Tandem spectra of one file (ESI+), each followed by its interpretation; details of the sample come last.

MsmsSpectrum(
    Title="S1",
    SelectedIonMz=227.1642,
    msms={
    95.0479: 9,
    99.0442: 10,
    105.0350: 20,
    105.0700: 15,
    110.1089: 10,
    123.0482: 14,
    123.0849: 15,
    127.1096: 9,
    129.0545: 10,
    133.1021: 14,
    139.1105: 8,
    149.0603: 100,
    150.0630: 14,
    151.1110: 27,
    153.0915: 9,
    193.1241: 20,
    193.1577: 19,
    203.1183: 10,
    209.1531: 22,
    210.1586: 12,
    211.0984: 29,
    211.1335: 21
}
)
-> Best ion formula, uncertain: C13H23O3+. Some main peaks are unassigned, so the spectrum may be mixed. Retention time: 4.5 min.

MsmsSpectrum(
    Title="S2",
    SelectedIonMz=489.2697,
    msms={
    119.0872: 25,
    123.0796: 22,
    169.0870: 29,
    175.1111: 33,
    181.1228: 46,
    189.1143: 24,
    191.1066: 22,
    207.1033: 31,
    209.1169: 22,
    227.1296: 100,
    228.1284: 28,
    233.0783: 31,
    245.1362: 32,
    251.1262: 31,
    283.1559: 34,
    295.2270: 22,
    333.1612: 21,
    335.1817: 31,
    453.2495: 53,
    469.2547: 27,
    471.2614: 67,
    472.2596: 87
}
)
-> Best ion formula, uncertain: C24H41O10+. A better scan would help confirm this. Retention time: 4.5 min.

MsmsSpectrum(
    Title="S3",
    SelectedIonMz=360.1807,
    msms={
    105.0350: 27,
    107.0492: (7, "C7H7O+"),
    123.0813: (7, "C8H11O+"),
    135.0586: 7,
    153.0943: 14,
    155.1070: (13, "C9H15O2+"),
    163.0758: (100, "C10H11O2+"),
    164.0768: 18,
    167.1066: (7, "C10H15O2+"),
    168.1111: 7,
    169.1143: 7,
    185.1180: (7, "C10H17O3+"),
    189.0905: (7, "C12H13O2+"),
    213.1169: 7,
    216.0754: 9,
    237.1435: 7,
    255.1714: 7,
    260.0721: 7,
    273.1252: 9,
    337.1718: 6,
    343.1574: 8,
    358.1852: 7
}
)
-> Best ion formula, uncertain: C20H26NO5+. (p = 0.81). Retention time: 4.4 min.

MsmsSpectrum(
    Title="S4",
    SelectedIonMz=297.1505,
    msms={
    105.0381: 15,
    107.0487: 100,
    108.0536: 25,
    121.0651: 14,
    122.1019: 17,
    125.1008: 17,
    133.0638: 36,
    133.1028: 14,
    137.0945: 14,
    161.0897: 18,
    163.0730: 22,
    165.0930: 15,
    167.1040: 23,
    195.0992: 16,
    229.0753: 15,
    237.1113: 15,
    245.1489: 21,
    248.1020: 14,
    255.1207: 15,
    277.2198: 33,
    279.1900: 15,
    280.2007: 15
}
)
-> Composition C19H21O3+; not identified further. A better scan would help confirm this. Some main peaks are unassigned, so the spectrum may be mixed. Retention time: 4.5 min.

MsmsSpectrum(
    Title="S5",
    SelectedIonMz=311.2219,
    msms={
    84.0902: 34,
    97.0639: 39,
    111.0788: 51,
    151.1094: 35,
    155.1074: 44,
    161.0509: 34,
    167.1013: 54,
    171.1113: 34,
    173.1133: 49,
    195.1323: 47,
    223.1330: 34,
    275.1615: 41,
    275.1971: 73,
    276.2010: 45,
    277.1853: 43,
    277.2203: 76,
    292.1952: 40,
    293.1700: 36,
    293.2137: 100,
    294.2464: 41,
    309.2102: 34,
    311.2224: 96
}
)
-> Ion C18H31O4+, likely [M+H]+ of C18H30O4; structure open. Some main peaks are unassigned, so the spectrum may be mixed. Retention time: 4.5 min.

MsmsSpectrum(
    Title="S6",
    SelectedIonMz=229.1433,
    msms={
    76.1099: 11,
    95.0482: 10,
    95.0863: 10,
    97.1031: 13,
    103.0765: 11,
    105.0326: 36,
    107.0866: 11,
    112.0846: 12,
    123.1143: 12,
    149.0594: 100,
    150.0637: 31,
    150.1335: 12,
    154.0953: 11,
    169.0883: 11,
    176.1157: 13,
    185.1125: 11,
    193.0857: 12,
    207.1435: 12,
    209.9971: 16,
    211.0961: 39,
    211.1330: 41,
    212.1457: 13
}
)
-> Best ion formula, uncertain: C12H21O4+. Retention time: 4.5 min.

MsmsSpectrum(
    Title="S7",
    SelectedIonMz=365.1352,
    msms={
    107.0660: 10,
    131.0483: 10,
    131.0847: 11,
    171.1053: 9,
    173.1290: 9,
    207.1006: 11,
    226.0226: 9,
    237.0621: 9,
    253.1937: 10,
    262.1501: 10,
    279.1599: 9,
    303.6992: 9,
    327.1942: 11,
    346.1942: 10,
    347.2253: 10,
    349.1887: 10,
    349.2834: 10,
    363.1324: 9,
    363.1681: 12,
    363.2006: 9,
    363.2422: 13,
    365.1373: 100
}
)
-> Best ion formula, uncertain: C20H22NaO5+. Another ion of the same compound would help confirm this. Retention time: 4.5 min.

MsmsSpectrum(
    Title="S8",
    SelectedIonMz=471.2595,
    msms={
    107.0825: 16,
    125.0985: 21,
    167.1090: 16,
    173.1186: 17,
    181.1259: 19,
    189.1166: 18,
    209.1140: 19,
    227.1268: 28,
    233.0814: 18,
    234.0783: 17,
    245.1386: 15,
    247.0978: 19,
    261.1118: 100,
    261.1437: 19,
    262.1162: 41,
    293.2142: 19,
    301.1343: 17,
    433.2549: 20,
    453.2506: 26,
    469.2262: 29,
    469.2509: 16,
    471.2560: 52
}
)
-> Best ion formula, uncertain: C24H39O9+. Another ion of the same compound would help confirm this. Some main peaks are unassigned, so the spectrum may be mixed. Retention time: 4.5 min.

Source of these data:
Species: Homo sapiens
Acquired on: maXis
Preparation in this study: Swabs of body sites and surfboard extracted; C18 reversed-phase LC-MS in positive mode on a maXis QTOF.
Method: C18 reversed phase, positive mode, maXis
Material: skin swab: Chest
Project: Surferbiome Ireland
Accession: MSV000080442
